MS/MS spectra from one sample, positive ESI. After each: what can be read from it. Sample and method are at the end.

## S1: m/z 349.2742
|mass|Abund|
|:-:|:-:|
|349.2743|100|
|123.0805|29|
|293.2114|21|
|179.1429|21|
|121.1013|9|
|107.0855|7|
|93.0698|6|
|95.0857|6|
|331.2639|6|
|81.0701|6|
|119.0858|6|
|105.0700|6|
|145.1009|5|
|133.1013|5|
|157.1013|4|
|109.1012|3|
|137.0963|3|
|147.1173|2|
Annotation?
Ion formula C22H37O3+; adduct and structure open. This scan alone may not settle the call. It comes off at 5.4 min.
Peak assignments: 81.0701 C6H9+; 93.0698 C7H9+; 95.0857 C7H11+; 105.0700 C8H9+; 107.0855 C8H11+; 109.1012 C8H13+; 119.0858 C9H11+; 121.1013 C9H13+; 123.0805 C8H11O+; 133.1013 C10H13+; 137.0963 C9H13O+; 145.1009 C11H13+; 147.1173 C11H15+; 157.1013 C12H13+ (C10H24O3 lost); 179.1429 C12H19O+ (C10H18O2 lost); 293.2114 C18H29O3+ (C4H8 lost); 331.2639 C22H35O2+ (H2O lost); 349.2743 C22H37O3+ precursor

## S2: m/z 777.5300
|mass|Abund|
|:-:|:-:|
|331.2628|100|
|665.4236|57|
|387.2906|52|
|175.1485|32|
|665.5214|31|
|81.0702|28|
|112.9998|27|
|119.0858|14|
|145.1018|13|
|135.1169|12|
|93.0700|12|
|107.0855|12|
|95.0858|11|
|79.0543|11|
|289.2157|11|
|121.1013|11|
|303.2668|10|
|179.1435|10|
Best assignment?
Small ions: 145.1018 C11H13+, 135.1169 C10H15+, 121.1013 C9H13+, 119.0858 C9H11+, 107.0855 C8H11+, 95.0858 C7H11+, 93.0700 C7H9+, 81.0702 C6H9+, 79.0543 C6H7+. It comes off at 6.7 min.

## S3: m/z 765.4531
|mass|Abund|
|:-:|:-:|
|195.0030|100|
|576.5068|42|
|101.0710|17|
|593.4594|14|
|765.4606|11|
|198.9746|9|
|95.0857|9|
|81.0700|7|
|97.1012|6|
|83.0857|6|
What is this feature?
Small ions: 101.0710 C4H9N2O+, 97.1012 C7H13+, 95.0857 C7H11+, 83.0857 C6H11+, 81.0700 C6H9+. It comes off at 7.7 min.

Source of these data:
Organism or sample type: Cucumis melo
Instrument: q-exactive
Study design: Melon seeds were treated with Bacillus subtilis 3610 or left untreated, and the metabolome of the resulting adult plants was sampled by part (leaf, stem, root) for 3D molecular cartography. The design compares bacterized and control plants within each plant part.
Treatment: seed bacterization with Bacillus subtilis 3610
Material: leaf
Time: 45 days plant
Study: Bacterized plants 2 - control and 3610
Keywords: Bacillus, melon
Accession: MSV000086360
